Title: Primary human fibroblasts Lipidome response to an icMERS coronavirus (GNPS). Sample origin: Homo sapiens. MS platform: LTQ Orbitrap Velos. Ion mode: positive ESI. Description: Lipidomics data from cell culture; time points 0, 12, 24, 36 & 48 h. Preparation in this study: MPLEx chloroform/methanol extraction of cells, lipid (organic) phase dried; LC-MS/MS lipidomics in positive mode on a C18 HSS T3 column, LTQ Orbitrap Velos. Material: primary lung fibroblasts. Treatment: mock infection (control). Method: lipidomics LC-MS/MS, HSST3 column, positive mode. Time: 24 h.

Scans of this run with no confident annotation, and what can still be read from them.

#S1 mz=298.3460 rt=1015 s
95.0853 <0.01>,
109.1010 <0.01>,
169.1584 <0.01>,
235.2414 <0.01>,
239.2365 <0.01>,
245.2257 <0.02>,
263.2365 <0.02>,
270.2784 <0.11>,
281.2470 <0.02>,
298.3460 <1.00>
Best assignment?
The ion is C20H44N+.

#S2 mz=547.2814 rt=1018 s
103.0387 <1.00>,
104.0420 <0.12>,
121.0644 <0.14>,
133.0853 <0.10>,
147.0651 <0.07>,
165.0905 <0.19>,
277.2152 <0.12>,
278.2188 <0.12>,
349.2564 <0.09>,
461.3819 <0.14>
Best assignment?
Low-mass fragments fit 103.0387 C4H7O3+. Ranked ion formulas (unconfirmed): C29H43N2O6S+ (86% of fragment height). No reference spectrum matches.

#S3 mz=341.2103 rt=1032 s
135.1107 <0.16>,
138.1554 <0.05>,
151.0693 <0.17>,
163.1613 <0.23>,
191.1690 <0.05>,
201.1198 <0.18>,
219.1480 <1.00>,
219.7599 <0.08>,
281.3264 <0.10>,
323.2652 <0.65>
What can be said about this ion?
The ion is C22H29O3+. A better scan would help confirm this. Much of the strong signal is not assigned to this ion.

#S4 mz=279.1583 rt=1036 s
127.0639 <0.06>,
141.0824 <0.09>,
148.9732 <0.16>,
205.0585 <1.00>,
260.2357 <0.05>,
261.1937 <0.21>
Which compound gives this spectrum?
The ion is C16H23O4+. A better scan would help confirm this. Much of the strong signal is not assigned to this ion.

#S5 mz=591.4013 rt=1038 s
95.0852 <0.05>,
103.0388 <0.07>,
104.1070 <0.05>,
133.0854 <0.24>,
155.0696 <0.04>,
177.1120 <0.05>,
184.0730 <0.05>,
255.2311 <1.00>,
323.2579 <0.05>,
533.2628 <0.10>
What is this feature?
Low-mass fragments fit 103.0388 C4H7O3+. Ranked ion formulas (unconfirmed): C31H60O8P+ (86% of fragment height). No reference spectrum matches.

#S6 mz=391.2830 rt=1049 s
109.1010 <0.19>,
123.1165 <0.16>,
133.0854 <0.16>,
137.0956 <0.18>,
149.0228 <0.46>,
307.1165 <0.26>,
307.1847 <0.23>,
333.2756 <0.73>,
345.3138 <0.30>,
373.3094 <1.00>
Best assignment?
Tentative composition C24H39O4+.

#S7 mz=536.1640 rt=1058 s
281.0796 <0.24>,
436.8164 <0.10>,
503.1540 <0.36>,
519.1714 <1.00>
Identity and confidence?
Reads as siloxane background ion. A better scan would help confirm this.

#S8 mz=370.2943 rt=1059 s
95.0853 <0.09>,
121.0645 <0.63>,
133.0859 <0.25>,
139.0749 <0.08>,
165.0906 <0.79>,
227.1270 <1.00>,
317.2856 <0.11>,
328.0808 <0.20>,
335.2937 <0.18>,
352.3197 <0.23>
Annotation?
Ranked ion formulas (unconfirmed): C21H40NO4+ (55% of fragment height). Assuming C21H40NO4+: fragment formulas: 227.1270 C12H19O4+, 165.0906 C10H13O2+, 139.0749 C8H11O2+, 121.0645 C8H9O+, 95.0853 C7H11+. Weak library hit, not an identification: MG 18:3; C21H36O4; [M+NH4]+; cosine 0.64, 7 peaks.

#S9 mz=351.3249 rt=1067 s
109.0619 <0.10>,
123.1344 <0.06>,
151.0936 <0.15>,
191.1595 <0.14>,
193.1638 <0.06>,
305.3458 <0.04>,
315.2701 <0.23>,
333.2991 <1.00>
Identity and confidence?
Tentative composition C23H43O2+. A better scan would help confirm this. Much of the strong signal is not assigned to this ion.

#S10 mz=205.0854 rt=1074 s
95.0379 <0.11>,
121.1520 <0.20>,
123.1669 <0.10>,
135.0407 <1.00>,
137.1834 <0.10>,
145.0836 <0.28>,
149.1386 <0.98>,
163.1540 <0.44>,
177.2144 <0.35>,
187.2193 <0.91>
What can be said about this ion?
Tentative composition C12H13O3+. A better scan would help confirm this. Much of the strong signal is not assigned to this ion.

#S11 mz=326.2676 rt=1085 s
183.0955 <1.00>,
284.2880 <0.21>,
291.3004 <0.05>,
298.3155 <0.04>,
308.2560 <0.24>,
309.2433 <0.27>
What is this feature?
Tentative composition C19H36NO3+. Much of the strong signal is not assigned to this ion.

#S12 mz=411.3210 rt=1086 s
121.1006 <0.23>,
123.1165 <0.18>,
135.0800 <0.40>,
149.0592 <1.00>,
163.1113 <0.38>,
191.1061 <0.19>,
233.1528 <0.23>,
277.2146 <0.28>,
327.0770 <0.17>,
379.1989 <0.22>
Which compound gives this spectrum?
Low-mass fragments fit 123.1165 C9H15+, 121.1006 C9H13+. Ranked ion formulas (unconfirmed): C26H44NaO2+ (82% of fragment height). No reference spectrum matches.

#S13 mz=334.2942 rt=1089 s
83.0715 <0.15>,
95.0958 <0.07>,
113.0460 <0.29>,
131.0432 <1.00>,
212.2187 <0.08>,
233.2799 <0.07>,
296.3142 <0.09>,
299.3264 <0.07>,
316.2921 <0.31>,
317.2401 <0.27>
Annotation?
Tentative composition C18H40NO4+. A better scan would help confirm this. Much of the strong signal is not assigned to this ion.

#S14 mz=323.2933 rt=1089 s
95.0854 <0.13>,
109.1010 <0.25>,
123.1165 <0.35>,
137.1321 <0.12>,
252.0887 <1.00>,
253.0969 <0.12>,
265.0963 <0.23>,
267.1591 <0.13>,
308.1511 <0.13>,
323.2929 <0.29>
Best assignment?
The ion is C21H39O2+.

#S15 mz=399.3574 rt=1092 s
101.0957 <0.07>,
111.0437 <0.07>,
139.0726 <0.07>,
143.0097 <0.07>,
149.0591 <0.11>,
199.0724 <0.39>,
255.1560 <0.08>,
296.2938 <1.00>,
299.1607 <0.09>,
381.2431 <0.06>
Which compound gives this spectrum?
Likely pendecamaine, CCCCCCCCCCCCCCCC(=O)NCCC[N+](C)(C)CC(=O)[O-] or a close isomer (C23H46N2O3, [M+H]+). Class: Carboxylic acids and derivatives.
Assigned peaks: m/z 296.2938 C19H38NO+; m/z 149.0591 C9H9O2+; m/z 111.0437 C6H7O2+; m/z 101.0957 C6H13O+
Chance of each structure for C23H46N2O3 [M+H]+: pendecamaine, CCCCCCCCCCCCCCCC(=O)NCCC[N+](C)(C)CC(=O)[O-] (0.78); something else (0.22)

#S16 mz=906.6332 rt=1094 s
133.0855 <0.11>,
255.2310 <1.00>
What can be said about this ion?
Ion C44H92NO17+, likely [M+NH4]+ of C44H88O17; structure open.
Assigned peaks: m/z 255.2310 C16H31O2+; m/z 133.0855 C6H13O3+
Chance of each structure for C44H88O17 [M+NH4]+: CCCCCCCCCCCCCC(=O)OCCOCCOCCOCCOCCOCCOCCOCCOCCOCCOCCOCCOCCOCCOCCO (0.51); something else (0.49)

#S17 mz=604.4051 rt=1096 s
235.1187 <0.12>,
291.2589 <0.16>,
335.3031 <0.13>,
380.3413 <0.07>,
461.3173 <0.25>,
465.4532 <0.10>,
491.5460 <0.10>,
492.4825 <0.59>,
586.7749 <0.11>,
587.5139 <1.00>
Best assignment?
Tentative composition C31H58NO10+. A better scan would help confirm this. Much of the strong signal is not assigned to this ion.

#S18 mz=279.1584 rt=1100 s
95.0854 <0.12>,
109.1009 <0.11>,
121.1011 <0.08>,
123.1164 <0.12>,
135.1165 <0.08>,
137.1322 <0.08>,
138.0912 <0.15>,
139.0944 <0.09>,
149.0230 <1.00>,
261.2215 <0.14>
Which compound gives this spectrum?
Ion C16H23O4+, likely [M+H]+ of C16H22O4; structure open. Class: Benzene and substituted derivatives.
Assigned peaks: m/z 149.0230 C8H5O3+; m/z 137.1322 C10H17+; m/z 135.1165 C10H15+; m/z 123.1164 C9H15+; m/z 121.1011 C9H13+; m/z 109.1009 C8H13+; m/z 95.0854 C7H11+
Chance of each structure for C16H22O4 [M+H]+: Diisobutyl phthalate, CC(C)COC(=O)c1ccccc1C(=O)OCC(C)C (0.17); Dibutyl phthalate, CCCCOC(=O)c1ccccc1C(=O)OCCCC (0.15); MEHP, CCCCC(CC)COC(=O)c1ccccc1C(=O)O (0.14); Octyl hydrogen phthalate, CCCCCCCCOC(=O)c1ccccc1C(=O)O (0.12); di-sec-butyl phthalate, CCC(C)OC(=O)c1ccccc1C(=O)OC(C)CC (0.03); something else (0.39)

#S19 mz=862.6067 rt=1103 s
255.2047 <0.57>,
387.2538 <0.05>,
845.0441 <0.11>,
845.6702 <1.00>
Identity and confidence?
Tentative composition C42H88NO16+. A better scan would help confirm this. Much of the strong signal is not assigned to this ion.

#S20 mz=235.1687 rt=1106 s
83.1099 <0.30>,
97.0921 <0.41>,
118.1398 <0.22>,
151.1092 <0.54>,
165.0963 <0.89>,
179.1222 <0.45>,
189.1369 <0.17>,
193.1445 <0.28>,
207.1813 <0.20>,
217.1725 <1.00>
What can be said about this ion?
The ion is C15H23O2+. A better scan would help confirm this. Much of the strong signal is not assigned to this ion.

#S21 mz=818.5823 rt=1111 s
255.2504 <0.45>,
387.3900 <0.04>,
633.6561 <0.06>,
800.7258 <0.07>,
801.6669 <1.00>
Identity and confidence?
The ion is C40H84NO15+. A better scan would help confirm this. Much of the strong signal is not assigned to this ion.

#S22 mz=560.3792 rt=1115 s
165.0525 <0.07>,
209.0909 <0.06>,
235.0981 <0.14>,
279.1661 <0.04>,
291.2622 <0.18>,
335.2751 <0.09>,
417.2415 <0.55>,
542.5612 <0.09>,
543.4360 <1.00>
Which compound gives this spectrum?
Tentative composition C29H54NO9+. A better scan would help confirm this. Much of the strong signal is not assigned to this ion.

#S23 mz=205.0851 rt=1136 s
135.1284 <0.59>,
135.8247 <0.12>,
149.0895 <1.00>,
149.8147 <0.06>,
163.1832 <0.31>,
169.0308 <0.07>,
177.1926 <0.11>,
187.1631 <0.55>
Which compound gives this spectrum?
The ion is C12H13O3+. A better scan would help confirm this. Much of the strong signal is not assigned to this ion.

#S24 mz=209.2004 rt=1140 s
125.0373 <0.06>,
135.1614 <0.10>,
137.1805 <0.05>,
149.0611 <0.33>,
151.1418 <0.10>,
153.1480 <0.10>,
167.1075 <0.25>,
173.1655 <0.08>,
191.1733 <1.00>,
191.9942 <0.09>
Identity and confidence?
The ion is C13H25N2+. A better scan would help confirm this. Much of the strong signal is not assigned to this ion.

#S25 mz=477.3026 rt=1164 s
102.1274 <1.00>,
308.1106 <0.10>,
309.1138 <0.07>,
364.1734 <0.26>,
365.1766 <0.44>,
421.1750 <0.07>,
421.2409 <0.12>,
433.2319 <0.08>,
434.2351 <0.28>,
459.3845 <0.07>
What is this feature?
Neutral losses: C4H8 to 421.2409. Low-mass fragments fit 102.1274 C6H16N+. No formula scored well. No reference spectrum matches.

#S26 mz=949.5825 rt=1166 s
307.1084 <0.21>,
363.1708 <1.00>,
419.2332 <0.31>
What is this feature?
Tentative composition C56H87O8P2+.
Assigned peaks: m/z 363.1708 C20H28O4P+; m/z 307.1084 C16H20O4P+
Chance of each structure for C28H43O4P [2M+H]+: bis(2,4-ditert-butylphenyl) hydrogen phosphate, CC(C)(C)c1ccc(OP(=O)(O)Oc2ccc(C(C)(C)C)cc2C(C)(C)C)c(C(C)(C)C)c1 (0.30); bis(2,6-ditert-butylphenyl) hydrogen phosphate, CC(C)(C)c1cccc(C(C)(C)C)c1OP(=O)(O)Oc1c(C(C)(C)C)cccc1C(C)(C)C (0.06); bis(2,3-ditert-butylphenyl) hydrogen phosphate, CC(C)(C)c1cccc(OP(=O)(O)Oc2cccc(C(C)(C)C)c2C(C)(C)C)c1C(C)(C)C (0.03); something else (0.61)

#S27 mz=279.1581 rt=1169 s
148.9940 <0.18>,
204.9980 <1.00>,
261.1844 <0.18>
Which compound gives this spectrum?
The ion is C16H23O4+. A better scan would help confirm this. Much of the strong signal is not assigned to this ion.

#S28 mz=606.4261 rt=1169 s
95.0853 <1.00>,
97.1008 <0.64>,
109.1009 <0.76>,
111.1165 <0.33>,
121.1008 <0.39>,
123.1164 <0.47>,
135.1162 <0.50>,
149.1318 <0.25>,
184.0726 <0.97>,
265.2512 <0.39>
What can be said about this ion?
Low-mass fragments fit 149.1318 C11H17+, 135.1162 C10H15+, 123.1164 C9H15+, 121.1008 C9H13+, 111.1165 C8H15+, 109.1009 C8H13+, 97.1008 C7H13+, 95.0853 C7H11+. Ranked ion formulas (unconfirmed): C35H61NO5P+ (90% of fragment height). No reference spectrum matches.

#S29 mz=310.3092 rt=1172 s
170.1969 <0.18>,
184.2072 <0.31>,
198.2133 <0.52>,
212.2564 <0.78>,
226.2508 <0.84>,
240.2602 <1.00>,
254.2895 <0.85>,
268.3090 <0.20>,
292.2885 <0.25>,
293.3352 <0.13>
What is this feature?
Tentative composition C20H40NO+. Much of the strong signal is not assigned to this ion.

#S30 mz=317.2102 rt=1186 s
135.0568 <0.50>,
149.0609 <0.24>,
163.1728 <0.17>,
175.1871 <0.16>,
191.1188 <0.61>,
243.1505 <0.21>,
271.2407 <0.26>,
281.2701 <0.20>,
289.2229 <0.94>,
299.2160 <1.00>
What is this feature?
The ion is C20H29O3+. A better scan would help confirm this. Much of the strong signal is not assigned to this ion.
